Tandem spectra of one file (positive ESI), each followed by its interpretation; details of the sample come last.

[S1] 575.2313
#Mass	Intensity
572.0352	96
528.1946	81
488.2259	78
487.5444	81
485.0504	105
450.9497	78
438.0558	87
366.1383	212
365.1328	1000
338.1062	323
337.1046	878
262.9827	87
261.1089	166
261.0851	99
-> Best ion formula, uncertain: C31H36NaO9+. A better scan would help confirm this. Observed at 10 s.
Fragment ions: m/z 261.0851 C16H14NaO2+ | m/z 365.1328 C20H22NaO5+

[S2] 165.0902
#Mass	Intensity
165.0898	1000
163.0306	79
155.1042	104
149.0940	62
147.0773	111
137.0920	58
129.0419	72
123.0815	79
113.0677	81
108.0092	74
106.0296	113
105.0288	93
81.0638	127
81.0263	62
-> Best ion formula, uncertain: C8H14NaO2+. A better scan would help confirm this. Observed at 128 s.

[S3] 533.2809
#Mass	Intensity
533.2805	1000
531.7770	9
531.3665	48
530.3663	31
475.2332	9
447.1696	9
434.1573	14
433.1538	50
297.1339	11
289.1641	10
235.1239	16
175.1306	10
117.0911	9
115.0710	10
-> [M+H]+ of C35H36N2O3; a weak lead is 2-Anilino-3-methyl-6-(dibutylamino)fluoran, CCCCN(CCCC)c1ccc2c(c1)Oc1cc(C)c(Nc3ccccc3)cc1C21OC(=O)c2ccccc21 or something close to it. Observed at 315 s.

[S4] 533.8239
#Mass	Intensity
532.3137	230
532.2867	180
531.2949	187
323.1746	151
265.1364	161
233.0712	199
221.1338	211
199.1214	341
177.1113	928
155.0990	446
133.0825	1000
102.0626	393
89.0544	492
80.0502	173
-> Low-mass fragments fit 80.0502 C5H6N+. Formula: undetermined. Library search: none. Observed at 196 s.

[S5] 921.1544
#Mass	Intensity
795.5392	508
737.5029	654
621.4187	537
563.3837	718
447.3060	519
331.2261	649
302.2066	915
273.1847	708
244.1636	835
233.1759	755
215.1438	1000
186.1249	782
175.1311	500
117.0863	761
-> Formula: undetermined. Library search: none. Observed at 427 s.

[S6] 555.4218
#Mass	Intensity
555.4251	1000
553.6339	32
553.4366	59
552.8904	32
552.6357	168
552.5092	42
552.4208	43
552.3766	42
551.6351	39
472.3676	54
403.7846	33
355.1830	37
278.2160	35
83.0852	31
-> Low-mass fragments fit 83.0852 C6H11+. Formula: undetermined. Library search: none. Observed at 369 s.

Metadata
Organism or sample type: Homo sapiens
Instrument: maXis
Material: skin
Clinical group: healthy
Study: DrugMetabolism
Repository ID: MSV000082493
